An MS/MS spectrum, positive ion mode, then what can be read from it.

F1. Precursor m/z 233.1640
pic 134.0981 intensité 498, pic 147.0685 intensité 453, pic 148.1122 intensité 10000 = C10H14N+ loss of C4H7NO, pic 149.1135 intensité 1825, pic 233.1644 intensité 5332 = precursor
Interpretation: C14H21N2O+; most likely C14H20N2O as [M+H]+. No structure assigned. (p = 0.84). Eluted at 3.6 min.

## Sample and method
Organism: Homo sapiens
MS platform: maXis
Preparation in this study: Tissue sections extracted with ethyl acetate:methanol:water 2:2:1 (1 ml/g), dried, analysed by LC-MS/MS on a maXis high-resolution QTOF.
Run details: material: lung tissue; extract: ethyl acetate:methanol:water 2:2:1; clinical group: cystic fibrosis
Project: Cystic Fibrosis Human lung tissue
